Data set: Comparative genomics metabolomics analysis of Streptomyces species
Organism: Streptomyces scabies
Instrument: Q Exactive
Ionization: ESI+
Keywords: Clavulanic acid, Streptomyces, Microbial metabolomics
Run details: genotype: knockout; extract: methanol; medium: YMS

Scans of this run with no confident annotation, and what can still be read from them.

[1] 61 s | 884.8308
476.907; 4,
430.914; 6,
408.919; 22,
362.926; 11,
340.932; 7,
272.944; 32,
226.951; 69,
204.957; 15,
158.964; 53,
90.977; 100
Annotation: Probably not a sample metabolite as such: salt cluster ion, C12H23O24S2PNa7K2+. Confidence 0.80.

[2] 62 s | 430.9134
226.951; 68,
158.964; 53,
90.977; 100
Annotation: Probably not a sample metabolite as such: salt cluster ion, C6H6O12Na7+. Confidence 0.84.

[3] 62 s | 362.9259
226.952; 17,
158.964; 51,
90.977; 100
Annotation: Likely inorganic or metal-containing ion. Confidence 0.80.

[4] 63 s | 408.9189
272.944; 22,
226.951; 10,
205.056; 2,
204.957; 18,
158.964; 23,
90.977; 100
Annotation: Likely inorganic or metal-containing ion. Confidence 0.80.

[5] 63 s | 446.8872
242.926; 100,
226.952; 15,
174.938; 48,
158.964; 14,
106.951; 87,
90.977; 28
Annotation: Likely inorganic or metal-containing ion. Confidence 0.80.

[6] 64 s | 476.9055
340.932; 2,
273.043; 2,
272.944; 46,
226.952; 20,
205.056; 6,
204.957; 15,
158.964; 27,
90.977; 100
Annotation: Likely inorganic or metal-containing ion. Confidence 0.80.

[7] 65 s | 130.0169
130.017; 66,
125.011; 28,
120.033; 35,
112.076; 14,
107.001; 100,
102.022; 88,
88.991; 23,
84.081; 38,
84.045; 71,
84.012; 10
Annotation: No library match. No confident formula. Neutral losses: CO to 102.022, CH2O2 to 84.012.

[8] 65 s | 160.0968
160.097; 100 C7H14NO3+ precursor,
142.086; 14 C7H12NO2+ (loss of H2O),
124.076; 56 C7H10NO+ (loss of 2 H2O),
114.075; 66,
113.071; 15,
84.064; 14,
83.061; 7,
81.070; 19 C6H9+ (loss of CH5NO3),
80.050; 22 C5H6N+ (loss of C2H8O3),
71.050; 16 C4H7O+ (loss of C3H7NO2)
Annotation: C7H14NO3+; most likely C7H13NO3 as [M+H]+. No structure assigned. Confidence 0.84.

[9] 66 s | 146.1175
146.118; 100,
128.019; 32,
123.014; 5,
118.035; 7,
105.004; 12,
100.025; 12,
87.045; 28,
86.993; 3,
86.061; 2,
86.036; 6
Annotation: Composition C7H16NO2+; not identified further.

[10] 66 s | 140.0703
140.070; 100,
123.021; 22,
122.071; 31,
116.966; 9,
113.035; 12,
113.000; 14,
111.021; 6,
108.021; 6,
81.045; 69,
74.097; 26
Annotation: Best ion formula, uncertain: C7H10NO2+.

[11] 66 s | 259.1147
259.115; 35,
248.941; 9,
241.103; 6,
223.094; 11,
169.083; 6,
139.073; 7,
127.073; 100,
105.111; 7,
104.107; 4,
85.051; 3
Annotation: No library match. No confident formula. Neutral losses: 2 H2O to 223.094, C5H8O4 to 127.073.

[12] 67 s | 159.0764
144.066; 50,
133.035; 53,
119.019; 82,
115.076; 54,
113.071; 100 C5H9N2O+ (loss of CH2O2),
102.063; 51,
98.061; 91 C5H8NO+ (loss of CH3NO2),
86.061; 47 C4H8NO+ (loss of C2H3NO2),
83.061; 42 C4H7N2+ (loss of C2H4O3),
70.066; 45 C4H8N+ (loss of C2H3NO3)
Annotation: C6H11N2O3+; most likely C6H10N2O3 as [M+H]+. No structure assigned. Confidence 0.83.

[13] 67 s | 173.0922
173.092; 71 C7H13N2O3+ precursor,
155.019; 20,
131.019; 57,
122.014; 11,
119.019; 26,
113.071; 11 C5H9N2O+ (loss of C2H4O2),
110.014; 16,
84.081; 13 C5H10N+ (loss of C2H3NO3),
72.082; 32 C4H10N+,
70.066; 100 C4H8N+
Annotation: C7H13N2O3+; most likely C7H12N2O3 as [M+H]+. No structure assigned. Class: Carboxylic acids and derivatives. Confidence 0.84.

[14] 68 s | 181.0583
181.059; 100 C6H10N2NaO3+ precursor,
158.036; 1,
153.114; 26,
153.066; 5,
140.068; 4,
137.070; 2 C5H10N2NaO+ (loss of CO2),
136.087; 23,
119.058; 13 C5H8N2Na+ (loss of CH2O3),
97.077; 17 C5H9N2+ (loss of CHNaO3),
95.061; 46 C5H7N2+ (loss of CH3NaO3)
Annotation: Likely 5-hydroxyectoine, CC1=NC(C(=O)O)C(O)CN1 (C6H10N2O3, [M+Na]+). Class: Carboxylic acids and derivatives. Another ion of the same compound would help confirm this. Confidence 0.86.

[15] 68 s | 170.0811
170.081; 100 C8H12NO3+ precursor,
153.066; 32,
152.071; 98 C8H10NO2+ (loss of H2O),
126.055; 12 C6H8NO2+ (loss of C2H4O),
125.035; 11,
123.068; 16 C7H9NO+•,
122.060; 12 C7H8NO+ (loss of CH4O2),
110.060; 17 C6H8NO+ (loss of C2H4O2),
108.045; 10 C6H6NO+ (loss of C2H6O2),
82.066; 31 C5H8N+ (loss of C3H4O3)
Annotation: C8H12NO3+; most likely C8H11NO3 as [M+H]+. No structure assigned. Confidence 0.77.

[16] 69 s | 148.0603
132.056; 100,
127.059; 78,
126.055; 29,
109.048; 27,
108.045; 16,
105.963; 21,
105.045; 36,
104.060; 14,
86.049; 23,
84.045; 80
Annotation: Best ion formula, uncertain: C5H10NO4+. Some main peaks are unassigned, so the spectrum may be mixed.

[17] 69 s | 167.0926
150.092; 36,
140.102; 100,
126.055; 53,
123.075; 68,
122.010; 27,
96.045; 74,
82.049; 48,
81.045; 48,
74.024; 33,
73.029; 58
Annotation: Best ion formula, uncertain: C7H11N4O+. Another ion of the same compound would help confirm this. Some main peaks are unassigned, so the spectrum may be mixed.

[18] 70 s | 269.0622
225.110; 44,
174.044; 34,
170.010; 69 C7H8NS2+ (loss of CH9NO4),
139.073; 41,
136.023; 83,
134.027; 94 C4H8NO2S+,
127.039; 30 C6H7O3+,
97.029; 48 C5H5O2+,
95.061; 100 C5H7N2+,
88.040; 35 C3H6NO2+
Annotation: [M+H]+ of C8H16N2O4S2; best candidate, uncertain: CNC(CSSCC(NC)C(=O)O)C(=O)O. Class: Carboxylic acids and derivatives. This scan alone may not settle the call. Confidence 0.56.
Chance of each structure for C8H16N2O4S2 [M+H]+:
CNC(CSSCC(NC)C(=O)O)C(=O)O: 0.56
none of these: 0.44

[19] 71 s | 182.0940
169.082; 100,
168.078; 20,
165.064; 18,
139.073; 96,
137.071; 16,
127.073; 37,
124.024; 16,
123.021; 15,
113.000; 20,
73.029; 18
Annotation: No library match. No confident formula. Neutral losses: C3H9N to 123.021. Small ions: 137.071 C7H9N2O+.

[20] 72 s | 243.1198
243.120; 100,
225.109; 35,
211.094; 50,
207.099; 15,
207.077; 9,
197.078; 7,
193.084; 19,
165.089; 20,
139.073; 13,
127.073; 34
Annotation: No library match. No confident formula. Neutral losses: H2O to 225.109, CH4O to 211.094, 2 H2O to 207.099, C2H6O to 197.078.

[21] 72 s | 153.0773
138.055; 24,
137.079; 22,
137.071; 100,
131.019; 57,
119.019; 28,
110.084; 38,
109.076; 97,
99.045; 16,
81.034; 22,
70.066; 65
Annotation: Best ion formula, uncertain: C6H9N4O+. Some main peaks are unassigned, so the spectrum may be mixed.

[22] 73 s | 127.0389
127.039; 30 C6H7O3+ precursor,
110.047; 4,
109.076; 3,
109.048; 11,
109.029; 71 C6H5O2+ (loss of H2O),
99.045; 10 C5H7O2+ (loss of CO),
97.029; 4 C5H5O2+ (loss of CH2O),
85.051; 100,
81.034; 46 C5H5O+ (loss of CH2O2),
71.050; 6 C4H7O+ (loss of C2O2)
Annotation: Composition C6H7O3+; not identified further. Class: Phenols. Confidence 1.00.

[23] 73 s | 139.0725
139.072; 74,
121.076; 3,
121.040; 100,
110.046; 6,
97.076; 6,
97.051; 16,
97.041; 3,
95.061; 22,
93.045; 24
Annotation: Best ion formula, uncertain: C4H7N6+.

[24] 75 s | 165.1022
152.094; 4,
149.107; 6,
149.071; 19 C8H9N2O+ (loss of CH4),
139.098; 3,
126.055; 100,
125.071; 56 C6H9N2O+ (loss of C3H4),
124.071; 6,
121.076; 9 C7H9N2+ (loss of C2H4O),
108.045; 93 C6H6NO+ (loss of C3H7N),
107.061; 12 C6H7N2+ (loss of C3H6O)
Annotation: C9H13N2O+; most likely C9H12N2O as [M+H]+. No structure assigned. Confidence 0.81.

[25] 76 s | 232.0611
216.085; 22,
174.046; 21,
146.988; 100,
144.066; 33 C6H10NO3+ (loss of CH5NaOS),
126.055; 43 C6H8NO2+,
96.045; 24 C5H6NO+,
87.100; 32,
87.045; 71 C4H7O2+,
86.097; 42 C5H12N+,
79.022; 26 C2H7OS+
Annotation: C7H15NO4S, seen as [M+Na]+; assigned to 3[N-Morpholino]propane sulfonic acid, O=S(=O)(O)CCCN1CCOCC1. This scan alone may not settle the call. Confidence 0.90.
Chance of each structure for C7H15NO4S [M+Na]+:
3[N-Morpholino]propane sulfonic acid, O=S(=O)(O)CCCN1CCOCC1: 0.90
none of these: 0.10

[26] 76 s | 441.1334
282.009; 2,
252.056; 4,
234.057; 77,
233.065; 13,
232.061; 100,
210.079; 10 C7H16NO4S+,
146.988; 5,
144.993; 8 C3H6NaO3S+
Annotation: Best ion formula, uncertain: C14H30N2NaO8S2+. Class: Oxazinanes. Confidence 0.86.

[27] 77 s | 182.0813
182.081; 88 C9H12NO3+ precursor,
168.078; 13,
165.055; 21 C9H9O3+ (loss of NH3),
164.071; 68 C9H10NO2+ (loss of H2O),
147.044; 12 C9H7O2+ (loss of H2O + NH3),
136.076; 100 C8H10NO+ tyrosine immonium,
123.044; 29 C7H7O2+ (loss of C2H5NO),
122.060; 30 C7H8NO+ (loss of C2H4O2),
119.049; 21 C8H7O+ (loss of CH5NO2),
91.055; 14 C7H7+ benzyl/tropylium
Annotation: Likely Tyrosine, NC(Cc1ccc(O)cc1)C(=O)O (C9H11NO3, [M+H]+). Confidence 0.75.
Chance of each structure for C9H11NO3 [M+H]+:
Tyrosine, NC(Cc1ccc(O)cc1)C(=O)O: 0.75
none of these: 0.25

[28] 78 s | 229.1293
229.130; 100 C9H17N4O3+ precursor,
212.103; 37 C9H14N3O3+ (loss of NH3),
210.079; 12,
170.093; 16 C7H12N3O2+ (loss of C2H5NO),
170.081; 16 C8H12NO3+ (loss of CH5N3),
128.071; 40 C6H10NO2+,
112.087; 12 C5H10N3+,
100.076; 14 C5H10NO+,
84.081; 24 C5H10N+,
70.066; 42 C4H8N+
Annotation: C9H17N4O3+; most likely C9H16N4O3 as [M+H]+. No structure assigned. Class: Carboxylic acids and derivatives. Confidence 0.77.

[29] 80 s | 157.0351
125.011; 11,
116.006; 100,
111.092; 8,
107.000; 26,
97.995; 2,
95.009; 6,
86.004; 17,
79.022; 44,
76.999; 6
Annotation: Best ion formula, uncertain: C4H13O2S2+. This spectrum alone may not be enough to confirm it. Some main peaks are unassigned, so the spectrum may be mixed.

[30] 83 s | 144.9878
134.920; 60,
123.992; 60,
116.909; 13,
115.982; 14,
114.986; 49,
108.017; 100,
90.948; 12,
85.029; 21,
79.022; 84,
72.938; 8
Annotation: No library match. No confident formula.

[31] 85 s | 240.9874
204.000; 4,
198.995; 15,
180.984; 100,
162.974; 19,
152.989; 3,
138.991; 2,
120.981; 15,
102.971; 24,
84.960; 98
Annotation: Likely inorganic or metal-containing ion. Confidence 0.80.

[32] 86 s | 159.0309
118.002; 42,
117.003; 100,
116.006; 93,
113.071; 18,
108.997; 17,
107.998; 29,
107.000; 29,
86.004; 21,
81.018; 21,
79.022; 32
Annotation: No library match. No confident formula.

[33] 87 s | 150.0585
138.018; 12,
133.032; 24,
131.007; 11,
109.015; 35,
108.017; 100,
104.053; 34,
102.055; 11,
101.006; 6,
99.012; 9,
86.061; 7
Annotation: Composition C5H12NO2S+; not identified further. Some main peaks are unassigned, so the spectrum may be mixed.

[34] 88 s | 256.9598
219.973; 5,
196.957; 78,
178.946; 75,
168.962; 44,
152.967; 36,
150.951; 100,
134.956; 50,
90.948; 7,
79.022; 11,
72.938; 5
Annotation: Likely inorganic or metal-containing ion. Confidence 0.80.
